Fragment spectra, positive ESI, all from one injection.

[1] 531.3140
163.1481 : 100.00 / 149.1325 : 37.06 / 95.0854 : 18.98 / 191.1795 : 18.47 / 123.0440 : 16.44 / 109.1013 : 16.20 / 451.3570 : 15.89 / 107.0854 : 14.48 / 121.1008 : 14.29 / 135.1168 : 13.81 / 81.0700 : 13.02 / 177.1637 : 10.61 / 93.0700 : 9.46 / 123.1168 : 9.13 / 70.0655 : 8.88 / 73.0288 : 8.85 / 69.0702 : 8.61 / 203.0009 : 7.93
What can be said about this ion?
Best ion formula, uncertain: C31H47O5S+. Likely class: Prenol lipids. It comes off at 275 s.
Peak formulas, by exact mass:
  m/z 69.0702 C5H9+
  m/z 73.0288 C3H5O2+
  m/z 81.0700 C6H9+
  m/z 93.0700 C7H9+
  m/z 95.0854 C7H11+
  m/z 107.0854 C8H11+
  m/z 109.1013 C8H13+
  m/z 121.1008 C9H13+
  m/z 123.0440 C7H7O2+
  m/z 123.1168 C9H15+
  m/z 135.1168 C10H15+
  m/z 149.1325 C11H17+
  m/z 163.1481 C12H19+
  m/z 177.1637 C13H21+
  m/z 191.1795 C14H23+
  m/z 203.0009 C7H7O5S+
  m/z 451.3570 C31H47O2+ (SO3 lost)

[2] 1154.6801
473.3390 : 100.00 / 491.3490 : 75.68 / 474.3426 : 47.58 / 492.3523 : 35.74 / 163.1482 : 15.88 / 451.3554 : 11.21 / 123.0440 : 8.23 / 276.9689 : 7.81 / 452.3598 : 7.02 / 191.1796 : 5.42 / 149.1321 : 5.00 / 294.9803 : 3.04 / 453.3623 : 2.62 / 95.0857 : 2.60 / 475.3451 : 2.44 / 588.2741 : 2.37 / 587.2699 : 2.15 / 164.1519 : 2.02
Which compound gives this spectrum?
By mass alone: 163.1482 C12H19+, 149.1321 C11H17+, 123.0440 C7H7O2+. No confident formula. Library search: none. It comes off at 275 s.

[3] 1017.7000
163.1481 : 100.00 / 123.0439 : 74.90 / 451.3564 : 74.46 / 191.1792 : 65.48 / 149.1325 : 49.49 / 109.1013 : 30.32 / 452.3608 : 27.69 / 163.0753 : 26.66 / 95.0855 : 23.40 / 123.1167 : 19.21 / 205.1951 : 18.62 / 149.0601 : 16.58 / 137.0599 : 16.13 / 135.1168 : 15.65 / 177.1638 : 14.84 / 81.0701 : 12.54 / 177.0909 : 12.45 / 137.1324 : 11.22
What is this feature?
By mass alone: 163.1481 C12H19+, 149.1325 C11H17+, 137.1324 C10H17+, 135.1168 C10H15+, 123.1167 C9H15+, 109.1013 C8H13+, 95.0855 C7H11+, 81.0701 C6H9+. No confident formula. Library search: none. It comes off at 276 s.

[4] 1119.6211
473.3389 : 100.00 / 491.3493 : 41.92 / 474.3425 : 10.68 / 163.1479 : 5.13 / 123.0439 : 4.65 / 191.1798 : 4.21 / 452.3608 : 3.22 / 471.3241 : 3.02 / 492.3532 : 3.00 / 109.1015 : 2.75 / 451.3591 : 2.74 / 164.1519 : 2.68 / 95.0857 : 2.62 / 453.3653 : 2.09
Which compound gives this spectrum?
Likely formula C31H48O6S ([2M+Na]+, ion C62H96NaO12S2+). This ion alone may not settle the call. It comes off at 280 s.
Peak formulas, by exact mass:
  m/z 123.0439 C7H7O2+
  m/z 163.1479 C12H19+
  m/z 191.1798 C14H23+
  m/z 473.3389 C31H46NaO2+
  m/z 491.3493 C31H48NaO3+

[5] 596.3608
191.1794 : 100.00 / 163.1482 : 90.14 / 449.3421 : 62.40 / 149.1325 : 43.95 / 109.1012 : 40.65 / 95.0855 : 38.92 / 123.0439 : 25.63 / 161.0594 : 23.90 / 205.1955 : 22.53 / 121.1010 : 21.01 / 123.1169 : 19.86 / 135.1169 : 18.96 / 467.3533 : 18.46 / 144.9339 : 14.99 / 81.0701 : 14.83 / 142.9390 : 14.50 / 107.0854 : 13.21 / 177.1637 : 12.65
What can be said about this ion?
Best ion formula, uncertain: C32H54NO7S+. It comes off at 282 s.
Peak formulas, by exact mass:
  m/z 81.0701 C6H9+
  m/z 95.0855 C7H11+
  m/z 107.0854 C8H11+
  m/z 109.1012 C8H13+
  m/z 121.1010 C9H13+
  m/z 123.0439 C7H7O2+
  m/z 123.1169 C9H15+
  m/z 135.1169 C10H15+
  m/z 149.1325 C11H17+
  m/z 161.0594 C10H9O2+
  m/z 163.1482 C12H19+
  m/z 177.1637 C13H21+
  m/z 191.1794 C14H23+
  m/z 205.1955 C15H25+
  m/z 449.3421 C31H45O2+

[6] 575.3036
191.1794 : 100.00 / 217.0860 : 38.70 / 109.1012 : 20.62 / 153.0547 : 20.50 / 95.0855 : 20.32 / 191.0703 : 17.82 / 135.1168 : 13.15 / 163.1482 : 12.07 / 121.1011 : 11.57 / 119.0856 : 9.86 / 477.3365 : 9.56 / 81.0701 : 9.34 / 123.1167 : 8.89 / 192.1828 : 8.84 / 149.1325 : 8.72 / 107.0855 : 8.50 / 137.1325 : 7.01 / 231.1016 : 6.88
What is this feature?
Ranked ion formulas (unconfirmed): C32H47O7S+ (96% of fragment height); C28H47O12+ (92% of fragment height); C26H48NaO12+ (92% of fragment height). Top candidate: [M+H]+ of C32H46O7S. Under C32H47O7S+: fragment formulas: 477.3365 C32H45O3+, 231.1016 C14H15O3+, 217.0860 C13H13O3+, 191.1794 C14H23+, 191.0703 C11H11O3+, 163.1482 C12H19+, 153.0547 C8H9O3+, 149.1325 C11H17+, 137.1325 C10H17+, 135.1168 C10H15+, 123.1167 C9H15+, 121.1011 C9H13+, 119.0856 C9H11+, 109.1012 C8H13+, 107.0855 C8H11+, 95.0855 C7H11+, 81.0701 C6H9+. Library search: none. It comes off at 283 s.

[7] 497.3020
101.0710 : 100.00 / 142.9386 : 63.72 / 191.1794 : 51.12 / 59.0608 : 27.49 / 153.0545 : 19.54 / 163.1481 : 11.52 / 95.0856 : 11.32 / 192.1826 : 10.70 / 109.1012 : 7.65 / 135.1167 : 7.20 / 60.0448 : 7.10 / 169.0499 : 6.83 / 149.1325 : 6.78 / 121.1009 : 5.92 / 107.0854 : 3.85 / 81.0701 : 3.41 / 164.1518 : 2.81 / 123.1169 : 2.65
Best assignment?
By mass alone: 163.1481 C12H19+, 153.0545 C8H9O3+, 149.1325 C11H17+, 135.1167 C10H15+, 121.1009 C9H13+, 109.1012 C8H13+, 101.0710 C4H9N2O+, 95.0856 C7H11+, 60.0448 C2H6NO+, 59.0608 C2H7N2+. No confident formula. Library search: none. It comes off at 288 s.

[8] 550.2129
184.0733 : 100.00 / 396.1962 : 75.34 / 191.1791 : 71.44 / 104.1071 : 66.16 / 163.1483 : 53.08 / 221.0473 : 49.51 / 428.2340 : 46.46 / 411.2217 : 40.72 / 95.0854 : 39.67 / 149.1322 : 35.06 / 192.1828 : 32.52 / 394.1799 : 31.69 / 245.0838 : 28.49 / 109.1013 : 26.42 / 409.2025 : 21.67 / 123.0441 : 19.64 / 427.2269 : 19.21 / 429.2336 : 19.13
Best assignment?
By mass alone: 163.1483 C12H19+, 149.1322 C11H17+, 123.0441 C7H7O2+, 109.1013 C8H13+, 104.1071 C5H14NO+, 95.0854 C7H11+. No confident formula. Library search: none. It comes off at 292 s.

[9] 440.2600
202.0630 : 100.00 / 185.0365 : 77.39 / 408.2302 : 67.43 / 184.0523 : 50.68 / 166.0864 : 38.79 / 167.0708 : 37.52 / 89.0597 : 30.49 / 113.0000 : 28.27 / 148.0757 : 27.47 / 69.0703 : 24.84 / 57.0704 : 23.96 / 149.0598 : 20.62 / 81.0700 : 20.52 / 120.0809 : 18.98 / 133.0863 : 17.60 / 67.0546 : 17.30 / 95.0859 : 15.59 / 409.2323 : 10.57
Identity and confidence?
By mass alone: 167.0708 C9H11O3+, 133.0863 C6H13O3+, 120.0809 C8H10N+, 95.0859 C7H11+, 89.0597 C4H9O2+, 81.0700 C6H9+, 69.0703 C5H9+, 67.0546 C5H7+, 57.0704 C4H9+. No confident formula. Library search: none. It comes off at 292 s.

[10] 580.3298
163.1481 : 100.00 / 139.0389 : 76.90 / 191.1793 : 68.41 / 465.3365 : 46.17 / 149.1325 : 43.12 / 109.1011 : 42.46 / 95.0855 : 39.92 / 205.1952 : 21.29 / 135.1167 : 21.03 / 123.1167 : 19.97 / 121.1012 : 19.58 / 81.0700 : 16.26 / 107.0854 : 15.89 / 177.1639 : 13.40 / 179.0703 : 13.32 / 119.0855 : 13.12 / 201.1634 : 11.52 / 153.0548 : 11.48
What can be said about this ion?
By mass alone: 163.1481 C12H19+, 153.0548 C8H9O3+, 149.1325 C11H17+, 139.0389 C7H7O3+, 135.1167 C10H15+, 123.1167 C9H15+, 121.1012 C9H13+, 119.0855 C9H11+, 109.1011 C8H13+, 107.0854 C8H11+, 95.0855 C7H11+, 81.0700 C6H9+. No confident formula. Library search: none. It comes off at 292 s.

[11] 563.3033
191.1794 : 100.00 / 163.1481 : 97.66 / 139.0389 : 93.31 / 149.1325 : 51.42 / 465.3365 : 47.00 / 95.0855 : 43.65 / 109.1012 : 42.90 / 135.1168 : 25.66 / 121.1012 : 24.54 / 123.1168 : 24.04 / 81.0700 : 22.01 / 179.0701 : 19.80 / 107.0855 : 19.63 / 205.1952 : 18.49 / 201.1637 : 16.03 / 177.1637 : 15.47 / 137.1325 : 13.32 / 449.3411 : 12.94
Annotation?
Ranked ion formulas (unconfirmed): C31H47O7S+ (97% of fragment height). Top candidate: [M+H]+ of C31H46O7S. Under C31H47O7S+: main product ions: 465.3365 C31H45O3+, 205.1952 C15H25+, 201.1637 C15H21+, 191.1794 C14H23+, 179.0701 C10H11O3+, 177.1637 C13H21+, 163.1481 C12H19+, 149.1325 C11H17+, 139.0389 C7H7O3+, 137.1325 C10H17+, 135.1168 C10H15+, 123.1168 C9H15+, 121.1012 C9H13+, 109.1012 C8H13+, 107.0855 C8H11+, 95.0855 C7H11+, 81.0700 C6H9+. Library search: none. It comes off at 295 s.

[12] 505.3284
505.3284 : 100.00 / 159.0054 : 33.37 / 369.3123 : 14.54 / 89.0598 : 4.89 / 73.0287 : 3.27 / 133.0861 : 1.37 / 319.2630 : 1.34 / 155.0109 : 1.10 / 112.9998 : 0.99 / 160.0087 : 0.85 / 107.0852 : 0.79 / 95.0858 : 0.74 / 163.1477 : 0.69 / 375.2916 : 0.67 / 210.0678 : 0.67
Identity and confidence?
Best ion formula, uncertain: C26H50O7P+. This ion alone may not settle the call. It comes off at 297 s.
Peak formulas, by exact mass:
  m/z 73.0287 C3H5O2+
  m/z 159.0054 C2H8O6P+
  m/z 319.2630 C21H35O2+
  m/z 505.3284 C26H50O7P+ precursor

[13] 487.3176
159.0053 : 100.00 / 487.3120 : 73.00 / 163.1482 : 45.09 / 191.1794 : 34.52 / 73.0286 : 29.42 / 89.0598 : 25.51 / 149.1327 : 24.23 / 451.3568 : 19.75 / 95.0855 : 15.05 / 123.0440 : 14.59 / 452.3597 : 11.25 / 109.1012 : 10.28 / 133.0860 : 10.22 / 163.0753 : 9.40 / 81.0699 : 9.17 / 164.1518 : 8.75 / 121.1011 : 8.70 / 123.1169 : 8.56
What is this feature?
By mass alone: 163.1482 C12H19+, 149.1327 C11H17+, 133.0860 C6H13O3+, 123.1169 C9H15+, 121.1011 C9H13+, 109.1012 C8H13+, 95.0855 C7H11+, 89.0598 C4H9O2+, 81.0699 C6H9+, 73.0286 C3H5O2+. Ranked ion formulas (unconfirmed): C26H48O6P+ (84% of fragment height). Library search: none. It comes off at 297 s.

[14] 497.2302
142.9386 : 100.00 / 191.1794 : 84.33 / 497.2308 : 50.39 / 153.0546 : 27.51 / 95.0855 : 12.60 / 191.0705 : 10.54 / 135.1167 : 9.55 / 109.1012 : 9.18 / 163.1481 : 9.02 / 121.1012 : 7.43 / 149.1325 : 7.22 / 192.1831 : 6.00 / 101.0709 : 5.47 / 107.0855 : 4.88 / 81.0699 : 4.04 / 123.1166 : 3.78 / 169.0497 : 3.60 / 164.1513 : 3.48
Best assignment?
By mass alone: 163.1481 C12H19+, 153.0546 C8H9O3+, 149.1325 C11H17+, 135.1167 C10H15+, 121.1012 C9H13+, 109.1012 C8H13+, 101.0709 C4H9N2O+, 95.0855 C7H11+. No confident formula. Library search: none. It comes off at 297 s.

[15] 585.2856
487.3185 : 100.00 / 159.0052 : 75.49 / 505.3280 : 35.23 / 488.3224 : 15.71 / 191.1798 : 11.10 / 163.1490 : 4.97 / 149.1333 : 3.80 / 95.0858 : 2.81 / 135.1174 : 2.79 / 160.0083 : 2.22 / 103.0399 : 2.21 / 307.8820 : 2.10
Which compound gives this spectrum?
Likely formula C31H46O7S ([M+Na]+, ion C31H46NaO7S+). Likely class: Prenol lipids. It comes off at 301 s.
Peak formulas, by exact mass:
  m/z 159.0052 C7H4NaO3+
  m/z 163.1490 C12H19+
  m/z 191.1798 C14H23+
  m/z 487.3185 C31H44NaO3+ (H2O4S lost)
  m/z 505.3280 C31H46NaO4+ (SO3 lost)

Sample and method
Source given for the study: environmental samples
Mass spectrometer: Q Exactive
Preparation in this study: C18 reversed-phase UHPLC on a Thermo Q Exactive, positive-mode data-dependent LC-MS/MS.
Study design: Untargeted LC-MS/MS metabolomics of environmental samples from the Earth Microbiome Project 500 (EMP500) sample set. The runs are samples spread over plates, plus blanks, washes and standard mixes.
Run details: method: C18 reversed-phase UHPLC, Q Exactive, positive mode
Study: EMP 500 Metabolomics
